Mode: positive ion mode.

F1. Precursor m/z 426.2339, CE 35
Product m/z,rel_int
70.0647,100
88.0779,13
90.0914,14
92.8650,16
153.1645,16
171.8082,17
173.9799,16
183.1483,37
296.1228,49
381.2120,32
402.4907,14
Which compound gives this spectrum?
Losses from the precursor: CH3NO to 381.2120. RT = 328 s

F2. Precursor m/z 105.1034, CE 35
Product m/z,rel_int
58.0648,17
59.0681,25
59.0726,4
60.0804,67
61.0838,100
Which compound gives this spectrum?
Unknown. The spectrum may be mixed. RT = 329 s

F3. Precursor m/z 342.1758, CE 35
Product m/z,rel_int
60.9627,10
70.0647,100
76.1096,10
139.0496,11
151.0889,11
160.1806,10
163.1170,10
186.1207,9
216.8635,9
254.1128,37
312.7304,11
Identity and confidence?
No confident match or formula. RT = 329 s

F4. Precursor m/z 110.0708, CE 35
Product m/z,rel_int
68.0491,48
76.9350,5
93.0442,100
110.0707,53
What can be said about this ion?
Ion C5H8N3+, likely [M+H]+ of C5H7N3; structure open. RT = 333 s.
Assigned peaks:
- m/z 110.0707 precursor
- m/z 93.0442 C5H5N2+ (NH3 lost)
- m/z 68.0491 C4H6N+ (CH2N2 lost)
Chance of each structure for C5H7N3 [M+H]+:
- 2-amino-4-methylpyrimidine, Cc1ccnc(N)n1 13%
- 3,4-diaminopyridine, N=c1cc[nH]cc1N 4%
- something else 83%

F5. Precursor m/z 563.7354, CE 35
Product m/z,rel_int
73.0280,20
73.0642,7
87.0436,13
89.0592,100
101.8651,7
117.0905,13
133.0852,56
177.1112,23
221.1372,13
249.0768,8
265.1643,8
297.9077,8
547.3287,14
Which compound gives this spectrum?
Unknown. The spectrum may be mixed. RT = 334 s

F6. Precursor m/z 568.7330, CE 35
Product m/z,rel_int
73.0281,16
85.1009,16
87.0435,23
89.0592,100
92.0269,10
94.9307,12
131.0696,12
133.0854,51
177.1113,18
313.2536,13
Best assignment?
No confident match or formula. The spectrum may be mixed. RT = 337 s

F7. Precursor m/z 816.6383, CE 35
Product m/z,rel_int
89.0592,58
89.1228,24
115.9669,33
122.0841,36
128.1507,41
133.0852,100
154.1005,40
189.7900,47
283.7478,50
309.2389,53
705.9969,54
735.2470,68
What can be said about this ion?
Unassigned. RT = 337 s

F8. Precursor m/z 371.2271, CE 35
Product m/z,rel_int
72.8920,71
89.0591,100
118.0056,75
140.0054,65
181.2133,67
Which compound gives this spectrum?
Best ion formula, uncertain: C16H35O9+. May be an in-source fragment. Some main peaks are unassigned, so the spectrum may be mixed. RT = 338 s

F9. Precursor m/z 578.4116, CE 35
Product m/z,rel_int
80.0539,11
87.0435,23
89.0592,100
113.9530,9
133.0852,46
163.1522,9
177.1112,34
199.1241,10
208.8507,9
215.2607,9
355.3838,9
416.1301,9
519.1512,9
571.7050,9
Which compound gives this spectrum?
No annotation. The spectrum may be mixed. RT = 338 s

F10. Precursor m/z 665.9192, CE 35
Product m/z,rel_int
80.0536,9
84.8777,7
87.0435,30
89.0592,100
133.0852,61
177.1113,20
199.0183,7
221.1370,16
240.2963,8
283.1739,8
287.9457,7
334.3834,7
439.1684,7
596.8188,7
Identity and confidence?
No annotation. The spectrum may be mixed. RT = 340 s

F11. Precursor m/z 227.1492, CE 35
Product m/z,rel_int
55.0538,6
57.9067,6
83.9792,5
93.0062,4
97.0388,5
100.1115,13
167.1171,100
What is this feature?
Best ion formula, uncertain: C10H19N4O2+. The spectrum may be mixed. RT = 340 s.
Assigned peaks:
- m/z 167.1171 C9H15N2O+ (CH4N2O lost)
- m/z 100.1115 C6H14N+
- m/z 97.0388 C4H5N2O+
- m/z 55.0538 C4H7+

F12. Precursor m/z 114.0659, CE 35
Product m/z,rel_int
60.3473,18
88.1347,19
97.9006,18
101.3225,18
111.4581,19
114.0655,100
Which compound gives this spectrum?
Best ion formula, uncertain: C4H8N3O+. A better scan would help confirm this. RT = 342 s

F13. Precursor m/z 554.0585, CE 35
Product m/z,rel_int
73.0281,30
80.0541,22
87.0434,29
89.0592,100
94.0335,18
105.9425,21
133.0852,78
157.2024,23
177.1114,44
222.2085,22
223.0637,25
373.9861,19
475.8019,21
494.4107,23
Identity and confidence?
Unknown. The spectrum may be mixed. RT = 342 s

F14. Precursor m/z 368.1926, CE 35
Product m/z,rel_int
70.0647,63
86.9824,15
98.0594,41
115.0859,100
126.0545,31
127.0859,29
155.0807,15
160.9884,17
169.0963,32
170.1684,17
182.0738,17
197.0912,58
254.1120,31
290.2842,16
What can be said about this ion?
Ion C16H26N5O5+, likely [M+H]+ of C16H25N5O5; structure open. RT = 343 s.
Assigned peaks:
- m/z 254.1120 C11H16N3O4+
- m/z 197.0912 C9H13N2O3+
- m/z 169.0963 C8H13N2O2+
- m/z 155.0807 C7H11N2O2+
- m/z 127.0859 C6H11N2O+
- m/z 126.0545 C6H8NO2+
- m/z 115.0859 C5H11N2O+
- m/z 98.0594 C5H8NO+
- m/z 70.0647 C4H8N+
Chance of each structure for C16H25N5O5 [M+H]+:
- CC(NC(=O)C1CCCN1C=O)C(=O)NCC(=O)N1CCCC1C(N)=O (in silico) 20%
- something else 80%

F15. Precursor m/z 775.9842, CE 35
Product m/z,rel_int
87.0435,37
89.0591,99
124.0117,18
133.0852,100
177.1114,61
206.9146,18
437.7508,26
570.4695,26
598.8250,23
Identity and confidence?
Unknown. The spectrum may be mixed. RT = 344 s

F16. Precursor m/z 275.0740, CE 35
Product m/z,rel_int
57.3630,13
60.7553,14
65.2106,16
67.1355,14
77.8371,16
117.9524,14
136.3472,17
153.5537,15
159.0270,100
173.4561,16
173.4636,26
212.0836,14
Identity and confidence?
Tentatively Deoxyinosine, O=c1[nH]cnc2c1ncn2C1CC(O)C(CO)O1 or a related isomer (C10H12N4O4, [M+Na]+). Some main peaks are unassigned, so the spectrum may be mixed. RT = 345 s

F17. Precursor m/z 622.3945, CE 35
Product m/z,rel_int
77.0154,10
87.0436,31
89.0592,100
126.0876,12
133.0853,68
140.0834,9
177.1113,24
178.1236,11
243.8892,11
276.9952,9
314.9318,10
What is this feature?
No confident match or formula. The spectrum may be mixed. RT = 346 s

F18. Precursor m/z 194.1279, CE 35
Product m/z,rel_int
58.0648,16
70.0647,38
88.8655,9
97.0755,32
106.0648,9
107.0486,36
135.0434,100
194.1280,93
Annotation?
Composition C10H16N3O+; not identified further. The spectrum may be mixed. RT = 346 s.
Assigned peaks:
- m/z 194.1280 precursor
- m/z 107.0486 C7H7O+ (C3H9N3 lost)
- m/z 106.0648 C7H8N+ (C3H8N2O lost)
- m/z 97.0755 C5H9N2+ (C5H7NO lost)
- m/z 70.0647 C4H8N+
- m/z 58.0648 C3H8N+

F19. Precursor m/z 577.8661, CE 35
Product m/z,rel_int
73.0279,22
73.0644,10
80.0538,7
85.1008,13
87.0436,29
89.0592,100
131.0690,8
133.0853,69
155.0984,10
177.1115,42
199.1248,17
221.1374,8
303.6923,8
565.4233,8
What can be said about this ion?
Unassigned. The spectrum may be mixed. RT = 347 s

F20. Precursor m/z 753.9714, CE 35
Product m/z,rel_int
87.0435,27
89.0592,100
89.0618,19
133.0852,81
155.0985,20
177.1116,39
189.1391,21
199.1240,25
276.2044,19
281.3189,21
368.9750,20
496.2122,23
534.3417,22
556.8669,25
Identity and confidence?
No confident match or formula. The spectrum may be mixed. RT = 347 s

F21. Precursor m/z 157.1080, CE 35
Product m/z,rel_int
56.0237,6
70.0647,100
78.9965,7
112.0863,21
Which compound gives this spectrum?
Ion C6H13N4O+, likely [M+H]+ of C6H12N4O; structure open. RT = 348 s.
Assigned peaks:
- m/z 112.0863 C5H10N3+ (CH3NO lost)
- m/z 70.0647 C4H8N+ (C2H5N3O lost)
Chance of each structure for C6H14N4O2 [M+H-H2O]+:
- Arginine, NC(N)=NCCCC(N)C(=O)O 16%
- something else 84%

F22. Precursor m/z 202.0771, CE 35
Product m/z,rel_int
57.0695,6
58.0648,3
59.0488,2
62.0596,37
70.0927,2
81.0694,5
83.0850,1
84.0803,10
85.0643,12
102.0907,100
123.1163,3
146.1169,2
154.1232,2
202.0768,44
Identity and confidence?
Unassigned. The spectrum may be mixed. RT = 349 s

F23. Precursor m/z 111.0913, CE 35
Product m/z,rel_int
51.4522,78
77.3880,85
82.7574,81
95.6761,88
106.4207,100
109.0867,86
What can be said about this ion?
Best ion formula, uncertain: C6H11N2+. A better scan would help confirm this. Some main peaks are unassigned, so the spectrum may be mixed. RT = 349 s

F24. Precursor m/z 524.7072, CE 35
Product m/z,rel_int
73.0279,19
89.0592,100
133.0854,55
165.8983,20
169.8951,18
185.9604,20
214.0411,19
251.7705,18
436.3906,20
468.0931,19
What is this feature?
Unknown. The spectrum may be mixed. RT = 350 s

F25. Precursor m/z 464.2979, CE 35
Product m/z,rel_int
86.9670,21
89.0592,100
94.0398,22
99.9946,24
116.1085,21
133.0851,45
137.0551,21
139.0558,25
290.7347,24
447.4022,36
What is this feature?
Unknown. The spectrum may be mixed. RT = 351 s

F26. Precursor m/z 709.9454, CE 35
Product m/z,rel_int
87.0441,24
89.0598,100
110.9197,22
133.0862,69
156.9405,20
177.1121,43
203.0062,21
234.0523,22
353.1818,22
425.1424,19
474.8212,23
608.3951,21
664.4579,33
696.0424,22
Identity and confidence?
Unassigned. The spectrum may be mixed. RT = 352 s

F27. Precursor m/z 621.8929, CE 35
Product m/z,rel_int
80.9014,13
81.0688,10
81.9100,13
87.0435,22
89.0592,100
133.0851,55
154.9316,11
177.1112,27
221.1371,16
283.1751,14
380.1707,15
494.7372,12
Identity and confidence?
Not annotated. The spectrum may be mixed. RT = 352 s

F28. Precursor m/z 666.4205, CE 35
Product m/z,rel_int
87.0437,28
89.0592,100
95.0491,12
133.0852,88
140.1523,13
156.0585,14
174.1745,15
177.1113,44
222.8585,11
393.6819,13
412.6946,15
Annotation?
Formula candidates: C36H60NO10+ (score 0.09, explains 61%). The spectrum may be mixed. RT = 354 s

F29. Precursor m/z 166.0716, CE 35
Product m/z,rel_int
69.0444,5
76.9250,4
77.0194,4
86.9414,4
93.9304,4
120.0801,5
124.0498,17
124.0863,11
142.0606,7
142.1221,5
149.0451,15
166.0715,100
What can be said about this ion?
Ion C6H8N5O+, likely [M+H]+ of C6H7N5O; structure open. RT = 354 s

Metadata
Organism: Homo sapiens
MS platform: Obitrap ID-X Tribrid
Sample metadata: time: 2-10 days (fresh, pre-placement); material: tibial bone; decomposition stage: Fresh; clinical group: deceased body donor; method: HILIC, positive ESI, metabolomics
Study: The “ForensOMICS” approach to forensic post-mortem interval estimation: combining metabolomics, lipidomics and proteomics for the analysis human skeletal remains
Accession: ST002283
